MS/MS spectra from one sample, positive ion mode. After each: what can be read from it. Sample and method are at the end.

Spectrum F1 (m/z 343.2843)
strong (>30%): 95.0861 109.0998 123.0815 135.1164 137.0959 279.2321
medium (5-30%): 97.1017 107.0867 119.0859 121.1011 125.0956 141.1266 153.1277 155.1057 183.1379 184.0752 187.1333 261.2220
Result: By mass alone: 153.1277 C10H17O+, 137.0959 C9H13O+, 135.1164 C10H15+, 121.1011 C9H13+, 119.0859 C9H11+, 97.1017 C7H13+, 95.0861 C7H11+. No formula scored well. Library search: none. Elutes at 7.1 min.

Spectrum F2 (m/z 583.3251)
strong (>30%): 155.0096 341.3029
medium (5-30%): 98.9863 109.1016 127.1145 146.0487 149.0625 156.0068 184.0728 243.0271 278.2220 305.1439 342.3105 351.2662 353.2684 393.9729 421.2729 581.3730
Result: Tentative composition C27H52O11P+. Another ion of the same compound would help confirm this. Confidence 0.50. Elutes at 6.4 min.

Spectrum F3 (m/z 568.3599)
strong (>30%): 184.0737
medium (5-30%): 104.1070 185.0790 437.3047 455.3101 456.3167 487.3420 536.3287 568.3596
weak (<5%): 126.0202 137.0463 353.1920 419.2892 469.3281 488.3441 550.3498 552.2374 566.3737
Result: Tentative composition C27H55NO9P+. Likely class: Glycerophospholipids. Confidence 0.80. Elutes at 5.1 min.

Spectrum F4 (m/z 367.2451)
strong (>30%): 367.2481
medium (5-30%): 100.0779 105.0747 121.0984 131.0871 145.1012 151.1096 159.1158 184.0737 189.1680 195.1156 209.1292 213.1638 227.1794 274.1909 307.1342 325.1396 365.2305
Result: By mass alone: 145.1012 C11H13+. No formula scored well. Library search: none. Elutes at 5.6 min.

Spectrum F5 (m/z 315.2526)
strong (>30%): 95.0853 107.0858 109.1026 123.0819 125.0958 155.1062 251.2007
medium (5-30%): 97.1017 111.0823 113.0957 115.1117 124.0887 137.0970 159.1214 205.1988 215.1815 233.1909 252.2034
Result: C18H35O4+; most likely C18H34O4 as [M+H]+. No structure assigned. Confidence 0.74. Elutes at 6.5 min.

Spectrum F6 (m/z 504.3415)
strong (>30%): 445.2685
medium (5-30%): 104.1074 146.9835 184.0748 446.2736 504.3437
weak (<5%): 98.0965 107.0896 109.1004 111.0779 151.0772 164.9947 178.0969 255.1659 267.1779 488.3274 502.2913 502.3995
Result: Neutral losses: C3H9N to 445.2685. Tentatively the lipid LPC O-16:0 (C24H52NO6P, [M+Na]+). Confidence 0.53. Elutes at 6.0 min.

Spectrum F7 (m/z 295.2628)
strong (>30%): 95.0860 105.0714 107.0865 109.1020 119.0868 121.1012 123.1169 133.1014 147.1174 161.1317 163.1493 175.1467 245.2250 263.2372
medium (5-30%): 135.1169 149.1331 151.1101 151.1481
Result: Neutral losses: CH4O to 263.2372. C19H35O2+; most likely C19H34O2 as [M+H]+. No structure assigned. Likely class: Fatty Acyls. Confidence 0.80. Elutes at 6.9 min.

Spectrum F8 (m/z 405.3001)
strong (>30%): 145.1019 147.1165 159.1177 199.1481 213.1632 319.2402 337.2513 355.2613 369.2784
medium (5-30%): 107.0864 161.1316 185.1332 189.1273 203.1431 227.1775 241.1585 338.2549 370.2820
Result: Neutral losses: 2 H2O to 369.2784. [M+H]+ of C25H40O4; probably COC(=O)CCC(C)C1CCC2C3CC(=O)C4CC(O)CCC4(C)C3CCC12C or a near isomer. Likely class: Steroids and steroid derivatives. Confidence 0.80. Elutes at 6.1 min.
Possible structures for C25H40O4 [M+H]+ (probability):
COC(=O)CCC(C)C1CCC2C3C(=O)CC4CC(O)CCC4(C)C3CCC12C 0.24
COC(=O)CCC(C)C1CCC2C3CC(=O)C4CC(O)CCC4(C)C3CCC12C 0.08
not listed 0.68

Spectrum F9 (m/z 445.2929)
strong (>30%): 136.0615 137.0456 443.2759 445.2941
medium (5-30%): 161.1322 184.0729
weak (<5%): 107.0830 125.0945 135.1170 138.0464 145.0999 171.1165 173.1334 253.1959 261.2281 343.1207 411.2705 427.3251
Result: By mass alone: 161.1322 C12H17+, 137.0456 C5H5N4O+, 136.0615 C5H6N5+. No formula scored well. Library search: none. Elutes at 5.6 min.

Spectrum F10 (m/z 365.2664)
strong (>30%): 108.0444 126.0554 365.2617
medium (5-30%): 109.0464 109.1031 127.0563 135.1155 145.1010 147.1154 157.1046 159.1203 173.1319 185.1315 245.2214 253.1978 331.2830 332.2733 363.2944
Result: By mass alone: 173.1319 C13H17+, 145.1010 C11H13+, 126.0554 C6H8NO2+, 108.0444 C6H6NO+. No formula scored well. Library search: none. Elutes at 7.4 min.

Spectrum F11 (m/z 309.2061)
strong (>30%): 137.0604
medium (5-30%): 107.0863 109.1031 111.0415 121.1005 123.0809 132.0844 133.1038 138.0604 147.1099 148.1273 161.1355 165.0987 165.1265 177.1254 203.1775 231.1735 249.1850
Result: Assigned ions: 249.1850 C16H25O2+, 231.1735 C16H23O+, 137.0604 C8H9O2+, 123.0809 C8H11O+, 121.1005 C9H13+, 107.0863 C8H11+. C18H29O4+; most likely C18H28O4 as [M+H]+. No structure assigned. Confidence 0.72. Elutes at 6.7 min.

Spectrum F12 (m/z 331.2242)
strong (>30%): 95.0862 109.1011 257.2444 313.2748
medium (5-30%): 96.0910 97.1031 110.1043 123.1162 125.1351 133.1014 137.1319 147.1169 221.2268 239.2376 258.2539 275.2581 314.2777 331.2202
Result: By mass alone: 147.1169 C11H15+, 137.1319 C10H17+, 133.1014 C10H13+, 123.1162 C9H15+, 109.1011 C8H13+. No formula scored well. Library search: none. Elutes at 7.0 min.

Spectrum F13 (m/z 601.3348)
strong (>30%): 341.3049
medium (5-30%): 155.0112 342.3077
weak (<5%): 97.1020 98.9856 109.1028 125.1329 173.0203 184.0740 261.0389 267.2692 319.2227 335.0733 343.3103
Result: Likely the lipid LPI 18:0 (C27H53O12P, [M+H]+). Confidence 0.78. Elutes at 6.4 min.

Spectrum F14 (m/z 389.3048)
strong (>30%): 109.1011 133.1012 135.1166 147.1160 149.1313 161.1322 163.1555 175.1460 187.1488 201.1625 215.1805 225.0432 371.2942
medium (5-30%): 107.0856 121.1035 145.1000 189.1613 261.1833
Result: Neutral losses: H2O to 371.2942. Tentative composition C25H41O3+. The call may need more than this one scan. Elutes at 6.4 min.

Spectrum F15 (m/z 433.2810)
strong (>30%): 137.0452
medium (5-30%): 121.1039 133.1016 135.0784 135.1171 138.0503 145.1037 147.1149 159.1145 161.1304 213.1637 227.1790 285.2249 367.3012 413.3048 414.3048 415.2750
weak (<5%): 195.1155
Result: By mass alone: 135.1171 C10H15+, 133.1016 C10H13+. No formula scored well. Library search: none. Elutes at 5.2 min.

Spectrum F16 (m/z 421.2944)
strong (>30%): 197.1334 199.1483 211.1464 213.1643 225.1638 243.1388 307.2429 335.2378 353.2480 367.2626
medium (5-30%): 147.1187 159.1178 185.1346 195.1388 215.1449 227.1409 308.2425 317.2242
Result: Neutral losses: 3 H2O to 367.2626. Tentatively COC(=O)CCC(C)C1CCC2C3C(O)CC4CC(O)CCC4(C)C3CC(=O)C12C (C25H40O5, [M+H]+). Likely class: Steroids and steroid derivatives. Confidence 0.51. Elutes at 5.3 min.
Possible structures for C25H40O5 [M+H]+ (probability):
COC(=O)CCC(C)C1CCC2C3C(O)CC4CC(O)CCC4(C)C3CC(=O)C12C 0.51
COC(=O)CCC(C)C1CCC2C3CCC4CC(O)CCC4(C)C3C(O)C(=O)C12C 0.10
COC1CCC2(C)C(C1)CC(O)C1C2CC(=O)C2(C)C(C(C)CCC(=O)O)CCC12 (in silico) 0.03
not listed 0.36

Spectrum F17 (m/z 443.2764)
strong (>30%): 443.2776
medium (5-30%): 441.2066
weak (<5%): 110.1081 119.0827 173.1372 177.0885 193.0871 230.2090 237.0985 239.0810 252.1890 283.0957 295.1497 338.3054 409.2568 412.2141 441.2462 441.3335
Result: Ion formula C25H40NaO5+; adduct and structure open. Another ion of the same compound would help confirm this. Elutes at 5.3 min.

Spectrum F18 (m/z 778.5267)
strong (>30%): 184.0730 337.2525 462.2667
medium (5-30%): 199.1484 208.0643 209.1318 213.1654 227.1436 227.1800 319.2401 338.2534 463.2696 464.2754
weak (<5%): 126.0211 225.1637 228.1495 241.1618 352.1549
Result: No formula scored well. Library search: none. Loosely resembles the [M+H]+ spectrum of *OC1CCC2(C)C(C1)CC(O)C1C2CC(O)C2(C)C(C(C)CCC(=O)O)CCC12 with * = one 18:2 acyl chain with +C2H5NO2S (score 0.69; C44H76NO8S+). Elutes at 7.5 min.

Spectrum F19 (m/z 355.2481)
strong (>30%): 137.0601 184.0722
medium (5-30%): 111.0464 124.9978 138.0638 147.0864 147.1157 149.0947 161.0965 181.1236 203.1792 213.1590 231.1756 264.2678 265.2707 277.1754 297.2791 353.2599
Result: By mass alone: 137.0601 C8H9O2+. No formula scored well. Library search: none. Elutes at 6.7 min.

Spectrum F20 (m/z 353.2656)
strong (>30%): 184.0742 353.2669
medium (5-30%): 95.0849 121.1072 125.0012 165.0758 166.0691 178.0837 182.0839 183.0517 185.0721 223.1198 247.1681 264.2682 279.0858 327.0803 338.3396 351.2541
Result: By mass alone: 165.0758 C6H13O5+, 95.0849 C7H11+. No formula scored well. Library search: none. Elutes at 6.4 min.

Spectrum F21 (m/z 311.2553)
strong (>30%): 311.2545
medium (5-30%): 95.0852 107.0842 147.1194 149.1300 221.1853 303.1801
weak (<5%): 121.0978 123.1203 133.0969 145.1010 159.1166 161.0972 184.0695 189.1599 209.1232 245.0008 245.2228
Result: By mass alone: 95.0852 C7H11+. No formula scored well. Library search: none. Elutes at 6.9 min.

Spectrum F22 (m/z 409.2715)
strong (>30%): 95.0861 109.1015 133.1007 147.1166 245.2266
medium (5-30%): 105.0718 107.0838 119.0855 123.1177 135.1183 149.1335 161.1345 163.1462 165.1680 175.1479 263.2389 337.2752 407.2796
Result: By mass alone: 147.1166 C11H15+, 133.1007 C10H13+, 119.0855 C9H11+, 109.1015 C8H13+, 95.0861 C7H11+. No formula scored well. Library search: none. Elutes at 6.2 min.

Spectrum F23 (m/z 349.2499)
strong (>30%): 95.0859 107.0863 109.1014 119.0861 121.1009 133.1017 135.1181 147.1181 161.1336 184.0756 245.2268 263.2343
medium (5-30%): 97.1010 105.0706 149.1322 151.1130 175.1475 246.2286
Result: By mass alone: 149.1322 C11H17+, 133.1017 C10H13+, 121.1009 C9H13+, 119.0861 C9H11+, 109.1014 C8H13+, 97.1010 C7H13+, 95.0859 C7H11+. No formula scored well. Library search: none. Elutes at 7.3 min.

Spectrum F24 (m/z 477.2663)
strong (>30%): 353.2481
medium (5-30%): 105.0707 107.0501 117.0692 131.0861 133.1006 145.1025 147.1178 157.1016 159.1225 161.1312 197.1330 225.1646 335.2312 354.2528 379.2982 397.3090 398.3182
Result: Neutral losses: SO3 to 397.3090. Tentative composition C27H41O5S+. Confidence 0.54. Elutes at 5.1 min.
Possible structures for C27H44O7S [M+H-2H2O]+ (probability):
eurysterol B sulfonic acid, CC(C)CC=CC(C)C1CCC2C1(C)CCC1C23CC(O)C2(O)CC(OS(=O)(=O)O)CCC12CO3 0.30
not listed 0.70

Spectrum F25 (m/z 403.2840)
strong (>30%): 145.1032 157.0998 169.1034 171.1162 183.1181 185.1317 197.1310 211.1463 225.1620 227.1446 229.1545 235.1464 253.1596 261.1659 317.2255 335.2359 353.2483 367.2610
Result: Ion formula C25H39O4+; adduct and structure open. Another ion of the same compound would help confirm this. Elutes at 5.3 min.

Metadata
Listed for the study as a whole: Alouatta sara, Amazona leucocephala, apteryx mantelli, Arapaima gigas
MS platform: maXis
Method: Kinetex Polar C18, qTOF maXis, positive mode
Extract: methanol, 6x diluted
Title: FB-IIN-GNPS Bile acids animal extracts 88 pos
Keywords: bile acids, animal extract
Repository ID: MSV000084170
